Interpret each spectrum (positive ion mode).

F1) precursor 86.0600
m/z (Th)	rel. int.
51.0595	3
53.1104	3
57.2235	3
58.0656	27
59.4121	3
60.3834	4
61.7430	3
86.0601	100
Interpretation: Composition C4H8NO+; not identified further. A better scan would help confirm this. Eluted at 1.3 min. Energy setting: 53.
Peaks: 86.0601 C4H8NO+ (precursor); 58.0656 C3H8N+ loss of CO

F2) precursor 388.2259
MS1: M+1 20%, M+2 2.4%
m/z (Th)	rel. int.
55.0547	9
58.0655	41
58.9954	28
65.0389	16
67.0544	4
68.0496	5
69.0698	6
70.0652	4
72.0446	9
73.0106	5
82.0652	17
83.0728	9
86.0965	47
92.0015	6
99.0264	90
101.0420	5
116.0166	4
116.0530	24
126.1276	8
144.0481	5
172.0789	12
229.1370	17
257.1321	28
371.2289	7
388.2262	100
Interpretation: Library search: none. Tentative formulas, best first: C18H34N3O4S+, score 0.53. Top candidate: [M+H]+ of C18H33N3O4S. Assuming C18H34N3O4S+: main product ions: 257.1321 C12H21N2O2S+, 229.1370 C11H21N2OS+, 172.0789 C8H14NOS+, 144.0481 C6H10NOS+, 126.1276 C8H16N+, 116.0530 C5H10NS+, 116.0166 C4H6NOS+, 101.0420 C5H9S+, 99.0264 C5H7S+, 86.0965 C5H12N+, 82.0652 C5H8N+, 73.0106 C3H5S+, 72.0446 C3H6NO+, 70.0652 C4H8N+, 69.0698 C5H9+, 68.0496 C4H6N+, 67.0544 C5H7+, 65.0389 C5H5+, 58.9954 C2H3S+, 58.0655 C3H8N+, 55.0547 C4H7+. Eluted at 1.3 min. Energy setting: 53.

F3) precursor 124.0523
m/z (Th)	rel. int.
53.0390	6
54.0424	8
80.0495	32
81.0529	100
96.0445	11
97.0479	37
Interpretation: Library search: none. No formula scored well. Small ions: 96.0445 C5H6NO+, 80.0495 C5H6N+, 53.0390 C4H5+. The spectrum may be mixed. Eluted at 1.3 min. Energy setting: 53.

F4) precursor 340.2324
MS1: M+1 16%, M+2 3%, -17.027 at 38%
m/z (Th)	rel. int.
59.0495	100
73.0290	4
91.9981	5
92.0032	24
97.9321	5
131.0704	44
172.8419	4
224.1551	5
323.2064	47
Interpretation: C15H34NO7+; most likely C15H30O7 as [M+NH4]+. No structure assigned. A better scan would help confirm this. Eluted at 1.3 min. Energy setting: 53.
Peaks: 323.2064 C15H31O7+ loss of NH3; 131.0704 C6H11O3+; 73.0290 C3H5O2+; 59.0495 C3H7O+
Candidates for C15H30O7 [M+NH4]+, with the chance of each: CC(O)COC(C)COC(C)COC(C)COC(C)C(=O)O (in silico), p=0.15; none of these, p=0.85

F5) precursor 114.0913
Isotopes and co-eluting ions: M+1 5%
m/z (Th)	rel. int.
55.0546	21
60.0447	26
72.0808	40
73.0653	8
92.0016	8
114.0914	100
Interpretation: C6H12NO+; most likely C6H11NO as [M+H]+. No structure assigned. Eluted at 1.3 min. Energy setting: 53.
Peaks: 114.0914 C6H12NO+ (precursor); 73.0653 C4H9O+ loss of C2H3N; 72.0808 C4H10N+ loss of C2H2O; 60.0447 C2H6NO+ loss of C4H6; 55.0546 C4H7+ loss of C2H5NO
Candidates for C6H11NO [M+H]+, with the chance of each: 2,4,4-Trimethyl-2-oxazoline, CC1=NC(C)(C)CO1, p=0.12; 1-(2,3-dimethylaziridin-1-yl)ethanone, CC(=O)N1C(C)C1C, p=0.08; 2-propan-2-yl-2,5-dihydro-1,3-oxazole, CC(C)C1N=CCO1, p=0.05; none of these, p=0.75

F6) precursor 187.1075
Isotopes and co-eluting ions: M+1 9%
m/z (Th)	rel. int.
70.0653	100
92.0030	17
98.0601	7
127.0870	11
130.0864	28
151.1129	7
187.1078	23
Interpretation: C8H15N2O3+; most likely C8H14N2O3 as [M+H]+. No structure assigned. Eluted at 1.3 min. Energy setting: 53.
Peaks: 187.1078 C8H15N2O3+ (precursor); 130.0864 C6H12NO2+ loss of C2H3NO; 127.0870 C6H11N2O+ loss of C2H4O2; 98.0601 C5H8NO+ loss of C3H7NO2; 70.0653 C4H8N+

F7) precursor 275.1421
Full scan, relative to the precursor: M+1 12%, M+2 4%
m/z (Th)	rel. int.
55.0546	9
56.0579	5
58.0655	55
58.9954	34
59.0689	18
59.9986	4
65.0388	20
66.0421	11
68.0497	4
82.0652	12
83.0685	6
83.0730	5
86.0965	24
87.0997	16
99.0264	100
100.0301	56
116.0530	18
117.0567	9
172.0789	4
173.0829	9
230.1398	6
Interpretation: C12H23N2O3S+; most likely C12H22N2O3S as [M+H]+. No structure assigned. Eluted at 1.3 min. Energy setting: 53.
Peaks: 172.0789 C8H14NOS+; 116.0530 C5H10NS+; 99.0264 C5H7S+; 86.0965 C5H12N+; 82.0652 C5H8N+; 68.0497 C4H6N+; 65.0388 C5H5+; 58.9954 C2H3S+; 58.0655 C3H8N+; 55.0546 C4H7+
Candidates for C12H22N2O3S [M+H]+, with the chance of each: CCC(C)C(NC(=O)C1CSC(C)(C)N1)C(=O)O (in silico), p=0.12; CC(C)CC(NC(=O)C1CSC(C)(C)N1)C(=O)O (in silico), p=0.06; none of these, p=0.82

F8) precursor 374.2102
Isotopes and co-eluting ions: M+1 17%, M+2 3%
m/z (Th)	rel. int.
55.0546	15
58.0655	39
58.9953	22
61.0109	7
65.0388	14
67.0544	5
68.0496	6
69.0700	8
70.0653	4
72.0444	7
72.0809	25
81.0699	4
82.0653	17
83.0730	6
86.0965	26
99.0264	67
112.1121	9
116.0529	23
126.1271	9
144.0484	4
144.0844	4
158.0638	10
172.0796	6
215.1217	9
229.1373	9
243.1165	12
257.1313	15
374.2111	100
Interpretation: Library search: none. Tentative formulas, best first: C17H32N3O4S+, score 0.53. Top candidate: [M+H]+ of C17H31N3O4S. Assuming C17H32N3O4S+: assigned ions: 257.1313 C12H21N2O2S+, 243.1165 C11H19N2O2S+, 229.1373 C11H21N2OS+, 215.1217 C10H19N2OS+, 172.0796 C8H14NOS+, 158.0638 C7H12NOS+, 144.0844 C7H14NS+, 144.0484 C6H10NOS+, 126.1271 C8H16N+, 116.0529 C5H10NS+, 112.1121 C7H14N+, 99.0264 C5H7S+, 86.0965 C5H12N+, 82.0653 C5H8N+, 81.0699 C6H9+, 72.0809 C4H10N+, 72.0444 C3H6NO+, 70.0653 C4H8N+, 69.0700 C5H9+, 68.0496 C4H6N+, 67.0544 C5H7+, 65.0388 C5H5+, 61.0109 C2H5S+, 58.9953 C2H3S+, 58.0655 C3H8N+, 55.0546 C4H7+. Eluted at 1.3 min. Energy setting: 53.

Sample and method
Instrument: Thermo Q Exactive Orbitrap
Run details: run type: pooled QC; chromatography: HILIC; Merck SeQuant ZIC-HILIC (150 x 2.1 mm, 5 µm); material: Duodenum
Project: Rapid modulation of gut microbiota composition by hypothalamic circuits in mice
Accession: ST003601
